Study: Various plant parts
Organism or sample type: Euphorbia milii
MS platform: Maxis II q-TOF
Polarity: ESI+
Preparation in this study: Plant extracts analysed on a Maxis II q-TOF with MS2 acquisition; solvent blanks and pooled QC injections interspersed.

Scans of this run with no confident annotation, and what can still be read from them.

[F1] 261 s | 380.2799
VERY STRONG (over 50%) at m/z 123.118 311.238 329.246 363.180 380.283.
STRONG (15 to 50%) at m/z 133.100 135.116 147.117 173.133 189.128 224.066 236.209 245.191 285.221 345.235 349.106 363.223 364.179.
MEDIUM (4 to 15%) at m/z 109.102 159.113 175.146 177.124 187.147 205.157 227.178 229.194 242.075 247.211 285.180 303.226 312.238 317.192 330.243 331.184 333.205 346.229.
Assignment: Tentative composition C22H38NO4+.

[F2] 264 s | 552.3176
VERY STRONG (over 50%) at m/z 121.064 [C8H9O+] 139.074 [C8H11O2+] 165.054 [C9H9O3+] 167.069 [C9H11O3+] 237.110 [C13H17O4+].
STRONG (15 to 50%) at m/z 93.070 [C7H9+] 95.049 [C6H7O+] 99.044 [C5H7O2+] 107.084 [C8H11+] 109.064 [C7H9O+] 119.083 121.098 123.079 [C8H11O+] 133.101 135.078 137.059 [C8H9O2+] 137.095 [C9H13O+] 141.089 145.100 [C11H13+] 149.095 [C10H13O+] 151.075 [C9H11O2+] 157.100 [C12H13+] 161.096 [C11H13O+] 165.090 [C10H13O2+] 177.090 [C11H13O2+] 181.087 [C10H13O3+] 187.107 193.085 [C11H13O3+] 195.099 [C11H15O3+] 217.121 [C14H17O2+] 219.100 [C13H15O3+] 241.122 [C16H17O2+] 259.133 [C16H19O3+] 483.270 517.275 [C29H41O8+ loss of H2O + NH3] 552.315 [C29H46NO9+ precursor].
Assignment: Ion C29H46NO9+, likely [M+NH4]+ of C29H42O9; structure open. Confidence 0.79.

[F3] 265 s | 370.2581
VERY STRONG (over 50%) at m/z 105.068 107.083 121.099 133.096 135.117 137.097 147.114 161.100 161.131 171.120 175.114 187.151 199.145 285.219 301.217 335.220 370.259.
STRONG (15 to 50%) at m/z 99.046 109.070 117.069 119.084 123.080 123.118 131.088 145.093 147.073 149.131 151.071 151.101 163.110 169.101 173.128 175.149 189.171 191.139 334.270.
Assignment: Tentative composition C20H36NO5+.

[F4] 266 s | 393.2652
VERY STRONG (over 50%) at m/z 315.232 [C21H31O2+ loss of C2H6O3] 333.239 [C21H33O3+ loss of C2H4O2].
STRONG (15 to 50%) at m/z 191.175 203.179 [C15H23+] 297.218 [C21H29O+ loss of C2H8O4] 315.194 [C20H27O3+ loss of C3H10O2] 316.230 334.245 359.198.
MEDIUM (4 to 15%) at m/z 83.083 95.082 107.084 [C8H11+] 109.100 [C8H13+] 119.083 121.099 125.058 [C7H9O2+] 135.115 143.069 [C7H11O3+] 145.093 147.117 [C11H15+] 149.026 150.025 159.115 [C12H15+] 161.126 171.098 177.055 [C10H9O3+] 189.127 [C13H17O+] 201.163 [C15H21+] 202.173 243.216 298.220 305.209 [C19H29O3+ loss of C4H8O2] 358.200 375.257 377.211.
Assignment: Tentative composition C23H37O5+. Confidence 0.74.

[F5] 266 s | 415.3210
VERY STRONG (over 50%) at m/z 415.325.
STRONG (15 to 50%) at m/z 397.309 [C27H41O2+ loss of H2O].
MEDIUM (4 to 15%) at m/z 127.109 379.296 [C27H39O+ loss of 2 H2O] 398.310.
WEAK (up to 4%) at m/z 95.086 [C7H11+] 105.068 107.083 109.099 [C8H13+] 119.088 147.113 159.121 173.131 [C13H17+] 175.110 [C12H15O+] 175.145 177.166 197.138 201.171 207.134 207.177 223.161 255.209 [C19H27+] 273.225 275.208 311.232 380.308 398.265 399.262.
Assignment: Ion C27H43O3+, likely [M+H]+ of C27H42O3; structure open. Class: Steroids and steroid derivatives. Confidence 0.81.

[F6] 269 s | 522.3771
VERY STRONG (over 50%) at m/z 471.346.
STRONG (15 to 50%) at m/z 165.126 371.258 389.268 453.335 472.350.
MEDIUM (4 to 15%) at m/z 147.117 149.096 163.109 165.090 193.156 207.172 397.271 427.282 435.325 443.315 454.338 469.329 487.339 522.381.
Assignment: Ion C30H52NO6+, likely [M+NH4]+ of C30H48O6; structure open.

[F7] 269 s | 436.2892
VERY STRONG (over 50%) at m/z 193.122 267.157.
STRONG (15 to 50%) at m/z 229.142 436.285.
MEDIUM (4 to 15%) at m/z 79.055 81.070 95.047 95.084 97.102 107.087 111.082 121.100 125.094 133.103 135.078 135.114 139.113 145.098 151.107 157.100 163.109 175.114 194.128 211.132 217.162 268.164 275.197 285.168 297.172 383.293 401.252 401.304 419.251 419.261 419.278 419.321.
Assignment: Small ions: 139.113 C9H15O+, 79.055 C6H7+.

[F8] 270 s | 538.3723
VERY STRONG (over 50%) at m/z 487.339.
STRONG (15 to 50%) at m/z 345.239 [C22H33O3+] 488.338 [C29H46NO5+ loss of CH6O2].
MEDIUM (4 to 15%) at m/z 95.085 [C7H11+] 107.085 [C8H11+] 109.063 [C7H9O+] 109.101 [C8H13+] 111.081 [C7H11O+] 119.086 [C9H11+] 125.095 [C8H13O+] 133.098 139.075 [C8H11O2+] 145.103 [C11H13+] 147.117 [C11H15+] 149.093 149.131 157.101 [C12H13+] 161.133 163.109 165.089 [C10H13O2+] 165.125 175.109 [C12H15O+] 175.150 201.165 [C15H21+] 203.141 [C14H19O+] 205.122 [C13H17O2+] 205.156 [C14H21O+] 207.174 [C14H23O+] 221.117 [C13H17O3+] 327.232 451.322 453.334 469.333 503.329 521.352 [C30H49O7+ loss of NH3] 538.372 [C30H52NO7+ precursor].
Assignment: Ion C30H52NO7+, likely [M+NH4]+ of C30H48O7; structure open. A better scan would help confirm this. Confidence 0.92.

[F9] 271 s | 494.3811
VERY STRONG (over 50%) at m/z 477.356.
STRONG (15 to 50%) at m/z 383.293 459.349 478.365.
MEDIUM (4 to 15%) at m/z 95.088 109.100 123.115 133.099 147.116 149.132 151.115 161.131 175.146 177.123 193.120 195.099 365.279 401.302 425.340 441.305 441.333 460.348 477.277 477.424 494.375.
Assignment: Ranked ion formulas (unconfirmed): C29H52NO5+, score 0.68. The first would be C29H48O5 as [M+NH4]+. Assuming C29H52NO5+: assigned ions: 477.356 C29H49O5+, 459.349 C29H47O4+, 441.333 C29H45O3+, 401.302 C26H41O3+, 383.293 C26H39O2+, 195.099 C11H15O3+, 193.120 C12H17O2+, 175.146 C13H19+, 147.116 C11H15+, 123.115 C9H15+, 109.100 C8H13+. Neutral losses: NH3 to 477.356.

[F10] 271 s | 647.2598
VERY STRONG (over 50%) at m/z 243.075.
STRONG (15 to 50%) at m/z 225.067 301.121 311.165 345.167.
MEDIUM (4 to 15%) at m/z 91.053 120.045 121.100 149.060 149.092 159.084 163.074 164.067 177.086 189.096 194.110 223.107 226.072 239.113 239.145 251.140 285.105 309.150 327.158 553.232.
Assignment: Unassigned.

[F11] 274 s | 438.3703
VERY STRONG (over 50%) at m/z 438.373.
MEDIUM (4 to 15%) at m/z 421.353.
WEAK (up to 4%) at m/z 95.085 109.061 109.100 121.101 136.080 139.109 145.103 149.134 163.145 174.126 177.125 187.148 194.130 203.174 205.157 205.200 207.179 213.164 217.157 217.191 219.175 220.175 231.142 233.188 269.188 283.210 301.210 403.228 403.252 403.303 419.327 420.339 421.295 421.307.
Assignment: Not annotated.

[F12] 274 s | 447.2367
VERY STRONG (over 50%) at m/z 177.055 [C10H9O3+] 201.163 [C15H21+] 429.228 [C25H33O6+ loss of H2O].
STRONG (15 to 50%) at m/z 218.166 413.308 429.298 430.306.
MEDIUM (4 to 15%) at m/z 93.071 [C7H9+] 95.085 [C7H11+] 105.070 [C8H9+] 107.085 [C8H11+] 119.085 [C9H11+] 135.118 [C10H15+] 145.102 [C11H13+] 147.116 [C11H15+] 149.132 159.116 [C12H15+] 161.130 173.135 175.149 [C13H19+] 178.058 187.151 189.124 190.138 195.066 [C10H11O4+] 199.149 [C15H19+] 217.153 235.169 [C15H23O2+] 393.288 395.299 411.293 412.297 413.230 413.236 430.233 431.319.
Assignment: Tentative composition C25H35O7+. Confidence 0.88.

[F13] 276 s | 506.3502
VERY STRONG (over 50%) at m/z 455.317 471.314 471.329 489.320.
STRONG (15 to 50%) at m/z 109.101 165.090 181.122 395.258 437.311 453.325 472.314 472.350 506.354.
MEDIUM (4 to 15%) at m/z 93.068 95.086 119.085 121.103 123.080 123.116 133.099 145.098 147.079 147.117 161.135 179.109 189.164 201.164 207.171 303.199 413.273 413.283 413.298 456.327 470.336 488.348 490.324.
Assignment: Neutral losses: NH3 to 489.320, H2O + NH3 to 471.314.

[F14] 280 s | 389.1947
VERY STRONG (over 50%) at m/z 329.171 [C20H25O4+ loss of C2H4O2].
STRONG (15 to 50%) at m/z 135.117 [C10H15+] 203.141 [C14H19O+] 283.167 [C19H23O2+] 293.150 [C20H21O2+ loss of C2H8O4] 311.162 [C20H23O3+ loss of C2H6O3] 330.175.
MEDIUM (4 to 15%) at m/z 107.083 121.100 133.101 137.132 [C10H17+] 149.130 165.058 193.048 [C10H9O4+] 215.066 233.081 [C13H13O4+] 241.123 [C16H17O2+] 255.103 [C16H15O3+] 255.176 [C18H23O+] 261.110 [C15H17O4+] 265.157 [C19H21O+] 285.184 [C19H25O2+] 301.176 [C19H25O3+ loss of C3H4O3] 302.185 389.196 [C22H29O6+ precursor].
Assignment: Ion C22H29O6+, likely [M+H]+ of C22H28O6; structure open. A better scan would help confirm this. Confidence 0.84.

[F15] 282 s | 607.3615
VERY STRONG (over 50%) at m/z 219.174 [C15H23O+].
STRONG (15 to 50%) at m/z 329.173 389.194.
MEDIUM (4 to 15%) at m/z 220.178 311.163 [C20H23O3+] 330.178.
Assignment: Tentative composition C32H51N2O9+. This ion alone may not settle the call. Confidence 0.66.

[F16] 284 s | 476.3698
VERY STRONG (over 50%) at m/z 423.324 [C29H43O2+ loss of 2 H2O + NH3] 441.337 [C29H45O3+ loss of H2O + NH3] 459.346 [C29H47O4+ loss of NH3].
STRONG (15 to 50%) at m/z 88.076 329.250 [C22H33O2+] 442.332 [C28H44NO3+ loss of CH6O] 444.312 460.351 476.370 [C29H50NO4+ precursor].
MEDIUM (4 to 15%) at m/z 95.087 [C7H11+] 109.100 [C8H13+] 121.099 133.104 135.115 [C10H15+] 145.102 [C11H13+] 149.134 173.133 [C13H17+] 175.110 [C12H15O+] 177.128 [C12H17O+] 201.166 203.181 [C15H23+] 215.180 [C16H23+] 233.155 [C15H21O2+] 251.167 276.162 [C16H22NO3+] 311.243 347.265 405.314 [C29H41O+ loss of H9NO3] 424.331 425.338 441.272 457.347 458.318 458.370 459.269 460.310.
Assignment: Ion C29H50NO4+, likely [M+NH4]+ of C29H46O4; structure open. A better scan would help confirm this. Confidence 0.82.
